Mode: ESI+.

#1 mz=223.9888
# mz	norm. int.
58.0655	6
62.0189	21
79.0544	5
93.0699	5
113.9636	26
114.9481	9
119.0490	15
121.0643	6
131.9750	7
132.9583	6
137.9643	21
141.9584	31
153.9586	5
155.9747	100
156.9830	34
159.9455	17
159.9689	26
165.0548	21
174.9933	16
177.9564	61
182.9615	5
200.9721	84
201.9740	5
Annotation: Reads as inorganic or metal-containing ion. tR 16.3 min.

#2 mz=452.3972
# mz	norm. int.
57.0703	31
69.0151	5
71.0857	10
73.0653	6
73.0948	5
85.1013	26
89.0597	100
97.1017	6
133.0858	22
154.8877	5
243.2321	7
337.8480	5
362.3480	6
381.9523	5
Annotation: Tentatively CCCCCCCCCCCCCCOCCOCCOCCOCCOCCO or a related isomer (C24H50O6, [M+NH4]+). Class: Organooxygen compounds. tR 16.3 min.
Peak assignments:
  57.0703: C4H9+
  71.0857: C5H11+
  73.0653: C4H9O+
  85.1013: C6H13+
  97.1017: C7H13+
  243.2321: C15H31O2+
Ranked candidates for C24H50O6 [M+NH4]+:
  CCCCCCCCCCCCCCOCCOCCOCCOCCOCCO: 0.51
  not listed: 0.49

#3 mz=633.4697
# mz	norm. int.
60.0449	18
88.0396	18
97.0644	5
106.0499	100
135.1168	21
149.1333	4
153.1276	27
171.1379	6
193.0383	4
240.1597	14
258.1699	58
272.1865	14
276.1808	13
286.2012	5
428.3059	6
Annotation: Best ion formula, uncertain: C33H65N2O9+. This ion alone may not settle the call. tR 16.3 min.
Peak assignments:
  60.0449: C2H6NO+
  88.0396: C3H6NO2+
  97.0644: C6H9O+
  106.0499: C3H8NO3+
  135.1168: C10H15+
  149.1333: C11H17+
  153.1276: C10H17O+
  171.1379: C10H19O2+
  240.1597: C13H22NO3+
  258.1699: C13H24NO4+
  272.1865: C14H26NO4+
  276.1808: C13H26NO5+
  286.2012: C15H28NO4+

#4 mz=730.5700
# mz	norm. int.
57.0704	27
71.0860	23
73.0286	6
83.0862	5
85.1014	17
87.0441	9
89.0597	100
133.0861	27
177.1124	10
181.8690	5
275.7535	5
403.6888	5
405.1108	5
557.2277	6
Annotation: Tentatively CCCCCCCCCCCCCCCOCCOCCOCCOCCOCCOCCOCCOCCOCCOCCOCCO or a related isomer (C37H76O12, [M+NH4]+). Class: Organooxygen compounds. tR 16.3 min.
Peak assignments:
  57.0704: C4H9+
  71.0860: C5H11+
  73.0286: C3H5O2+
  83.0862: C6H11+
  85.1014: C6H13+
  87.0441: C4H7O2+
  89.0597: C4H9O2+
  133.0861: C6H13O3+
  177.1124: C8H17O4+
Ranked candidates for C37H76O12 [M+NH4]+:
  CCCCCCCCCCCCCCCOCCOCCOCCOCCOCCOCCOCCOCCOCCOCCOCCO: 0.52
  not listed: 0.48

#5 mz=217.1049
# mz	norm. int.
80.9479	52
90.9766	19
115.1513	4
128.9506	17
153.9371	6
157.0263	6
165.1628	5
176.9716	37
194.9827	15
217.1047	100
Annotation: Reads as inorganic or metal-containing ion. tR 16.3 min.

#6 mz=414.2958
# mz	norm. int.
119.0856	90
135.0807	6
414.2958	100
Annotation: Best ion formula, uncertain: C24H41NNaO3+. This ion alone may not settle the call. tR 16.3 min.
Peak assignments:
  119.0856: C9H11+
  135.0807: C9H11O+
  414.2958: C24H41NNaO3+ precursor

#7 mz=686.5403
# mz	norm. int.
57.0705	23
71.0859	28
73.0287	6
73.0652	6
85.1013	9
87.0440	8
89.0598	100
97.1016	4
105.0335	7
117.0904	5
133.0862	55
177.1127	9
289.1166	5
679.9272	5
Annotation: Tentatively CCCCCCCCCCCCCCCOCCOCCOCCOCCOCCOCCOCCOCCOCCOCCO or a related isomer (C35H72O11, [M+NH4]+). Class: Organooxygen compounds. tR 16.4 min.
Peak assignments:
  57.0705: C4H9+
  71.0859: C5H11+
  73.0287: C3H5O2+
  73.0652: C4H9O+
  85.1013: C6H13+
  87.0440: C4H7O2+
  89.0598: C4H9O2+
  97.1016: C7H13+
  105.0335: C7H5O+
  117.0904: C6H13O2+
  133.0862: C6H13O3+
  177.1127: C8H17O4+
Ranked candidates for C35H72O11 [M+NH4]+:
  CCCCCCCCCCCCCCCOCCOCCOCCOCCOCCOCCOCCOCCOCCOCCO: 0.67
  not listed: 0.33

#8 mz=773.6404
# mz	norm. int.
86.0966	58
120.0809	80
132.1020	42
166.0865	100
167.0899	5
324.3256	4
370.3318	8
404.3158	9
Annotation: Low-mass fragments fit 132.1020 C6H14NO2+, 120.0809 C8H10N+, 86.0966 C5H12N+. Possible markers: 120.0809 (phenylalanine immonium), 86.0966 (leucine or isoleucine immonium). No confident formula. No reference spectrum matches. tR 16.4 min.

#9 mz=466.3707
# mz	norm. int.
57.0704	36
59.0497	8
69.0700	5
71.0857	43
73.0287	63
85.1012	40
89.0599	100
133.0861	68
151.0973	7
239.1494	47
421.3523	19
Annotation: Low-mass fragments fit 133.0861 C6H13O3+, 89.0599 C4H9O2+, 85.1012 C6H13+, 73.0287 C3H5O2+, 71.0857 C5H11+, 59.0497 C3H7O+, 57.0704 C4H9+. Possible markers: 133.0861 (polyethylene glycol unit), 89.0599 (polyethylene glycol unit). No confident formula. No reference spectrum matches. tR 16.4 min.

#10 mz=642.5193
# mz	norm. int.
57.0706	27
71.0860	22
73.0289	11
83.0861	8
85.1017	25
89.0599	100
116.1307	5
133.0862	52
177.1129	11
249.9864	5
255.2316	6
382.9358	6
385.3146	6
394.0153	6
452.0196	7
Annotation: Tentatively CCCCCCCCCCCCCCCOCCOCCOCCOCCOCCOCCOCCOCCOCCO or a related isomer (C33H68O10, [M+NH4]+). Class: Organooxygen compounds. tR 16.5 min.
Peak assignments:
  57.0706: C4H9+
  71.0860: C5H11+
  73.0289: C3H5O2+
  83.0861: C6H11+
  85.1017: C6H13+
  89.0599: C4H9O2+
  133.0862: C6H13O3+
  177.1129: C8H17O4+
  255.2316: C16H31O2+
Ranked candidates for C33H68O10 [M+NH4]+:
  CCCCCCCCCCCCCCCOCCOCCOCCOCCOCCOCCOCCOCCOCCO: 0.57
  not listed: 0.43

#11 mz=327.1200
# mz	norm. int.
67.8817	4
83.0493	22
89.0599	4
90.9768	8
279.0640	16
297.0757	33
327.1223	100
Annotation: Low-mass fragments fit 89.0599 C4H9O2+, 83.0493 C5H7O+. No confident formula. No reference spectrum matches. tR 16.5 min.

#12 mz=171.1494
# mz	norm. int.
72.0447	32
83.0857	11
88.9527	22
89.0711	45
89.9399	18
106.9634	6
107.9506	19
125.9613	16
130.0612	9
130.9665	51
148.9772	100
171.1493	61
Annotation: Best ion formula, uncertain: C9H19N2O+. Much of the strong signal is not assigned to this ion. tR 16.5 min.

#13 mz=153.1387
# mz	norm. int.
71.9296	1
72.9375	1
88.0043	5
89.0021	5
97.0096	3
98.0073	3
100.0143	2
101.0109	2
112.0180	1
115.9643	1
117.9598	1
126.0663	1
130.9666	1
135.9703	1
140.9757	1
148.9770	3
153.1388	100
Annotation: Best ion formula, uncertain: C9H17N2+. This ion alone may not settle the call. tR 16.5 min.

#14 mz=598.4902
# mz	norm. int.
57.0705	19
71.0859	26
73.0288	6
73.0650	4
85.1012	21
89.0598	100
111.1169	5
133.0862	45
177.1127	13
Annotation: Tentatively CCCCCCCCCCCCCCCOCCOCCOCCOCCOCCOCCOCCOCCO or a related isomer (C31H64O9, [M+NH4]+). Class: Organooxygen compounds. tR 16.6 min.
Peak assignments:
  57.0705: C4H9+
  71.0859: C5H11+
  73.0288: C3H5O2+
  73.0650: C4H9O+
  85.1012: C6H13+
  111.1169: C8H15+
Ranked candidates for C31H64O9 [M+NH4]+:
  CCCCCCCCCCCCCCCOCCOCCOCCOCCOCCOCCOCCOCCO: 0.64
  not listed: 0.36

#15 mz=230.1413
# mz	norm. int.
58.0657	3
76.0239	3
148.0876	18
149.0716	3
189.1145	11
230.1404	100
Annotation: Composition C12H16N5+; not identified further. A better scan would help confirm this. tR 16.6 min.
Peak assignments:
  58.0657: C3H8N+
  148.0876: C8H10N3+ (loss of C4H6N2)
  189.1145: C10H13N4+ (loss of C2H3N)
  230.1404: C12H16N5+ precursor

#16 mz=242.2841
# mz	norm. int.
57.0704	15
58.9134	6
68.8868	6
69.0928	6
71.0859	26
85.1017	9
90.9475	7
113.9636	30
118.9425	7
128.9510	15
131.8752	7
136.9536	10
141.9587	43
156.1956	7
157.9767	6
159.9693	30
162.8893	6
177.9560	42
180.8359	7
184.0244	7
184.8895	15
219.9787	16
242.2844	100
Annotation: Best ion formula, uncertain: C16H36N+. Much of the strong signal is not assigned to this ion. tR 16.6 min.

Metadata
Instrument: Q-Exactive plus
Run type: standard
Dose: concentration level 1
Material: NIH standard mixture
Method: MS1 resolution 17K, TOP8
Study: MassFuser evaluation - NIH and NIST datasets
